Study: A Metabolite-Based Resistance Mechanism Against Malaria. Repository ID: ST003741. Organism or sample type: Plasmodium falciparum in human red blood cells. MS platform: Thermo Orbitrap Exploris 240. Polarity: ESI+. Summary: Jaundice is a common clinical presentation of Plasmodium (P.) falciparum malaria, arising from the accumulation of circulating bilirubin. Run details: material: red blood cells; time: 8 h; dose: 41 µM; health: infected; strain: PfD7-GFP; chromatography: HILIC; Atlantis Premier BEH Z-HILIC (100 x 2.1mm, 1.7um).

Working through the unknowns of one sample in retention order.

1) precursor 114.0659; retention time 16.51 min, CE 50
strong (>30%): 44.0494 [C2H6N+ (C2H2N2O lost)] 114.0664 [precursor]
medium (5-30%): 43.0178 [C2H3O+ (C2H5N3 lost)] 72.0807 86.0601 86.0713 [C3H8N3+ (CO lost)]
Result: Likely Creatinine, CN1CC(=O)NC1=N (C4H7N3O, [M+H]+). (p = 0.87) The spectrum may be mixed.
Possible structures for C4H7N3O [M+H]+ (probability): Creatinine, CN1CC(=O)NC1=N, p=87% | none of these, p=13%

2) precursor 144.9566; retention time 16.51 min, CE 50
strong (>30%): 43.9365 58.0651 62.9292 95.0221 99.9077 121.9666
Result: Likely inorganic or metal-containing ion. (p = 0.65)

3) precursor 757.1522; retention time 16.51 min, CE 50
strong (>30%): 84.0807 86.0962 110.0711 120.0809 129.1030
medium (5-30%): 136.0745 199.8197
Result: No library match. No formula scored well. The spectrum may be mixed.

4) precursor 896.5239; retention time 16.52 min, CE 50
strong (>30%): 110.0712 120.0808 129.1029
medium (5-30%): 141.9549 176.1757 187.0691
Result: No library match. No formula scored well. The spectrum may be mixed.

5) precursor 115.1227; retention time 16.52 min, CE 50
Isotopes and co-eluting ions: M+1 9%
strong (>30%): 72.0807 [C4H10N+ (C2H5N lost)]
medium (5-30%): 55.0542 [C4H7+ (C2H8N2 lost)] 70.0650 [C4H8N+ (C2H7N lost)] 115.1231 [precursor]
weak (<5%): 46.9898 95.0977
Result: C6H15N2+; most likely C6H14N2 as [M+H]+. No structure assigned. (p = 0.74).
Possible structures for C6H14N2 [M+H]+ (probability): 2,4,5-trimethylimidazolidine, CC1NC(C)C(C)N1, p=5% | 2-methyl-1,3-diazepane, CC1NCCCCN1, p=4% | N'-ethenylbutane-1,4-diamine, C=CNCCCCN, p=4% | 2-(aziridin-1-yl)-2-methylpropan-1-amine, CC(C)(CN)N1CC1, p=3% | none of these, p=84%

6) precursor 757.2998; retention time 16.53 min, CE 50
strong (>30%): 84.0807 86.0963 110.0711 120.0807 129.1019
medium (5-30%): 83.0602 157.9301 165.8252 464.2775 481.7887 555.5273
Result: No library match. No formula scored well. The spectrum may be mixed.

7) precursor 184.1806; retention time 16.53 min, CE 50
strong (>30%): 60.0808 [C3H10N+] 86.0963 [C5H12N+ (C5H10N2 lost)] 124.9998
medium (5-30%): 72.0808 [C4H10N+] 76.0486
Result: Best ion formula, uncertain: C10H22N3+. (p = 0.76) The spectrum may be mixed.

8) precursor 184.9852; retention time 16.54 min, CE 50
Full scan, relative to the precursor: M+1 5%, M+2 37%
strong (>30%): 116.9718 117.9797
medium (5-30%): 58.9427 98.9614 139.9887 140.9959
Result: Likely inorganic or metal-containing ion. (p = 0.80)
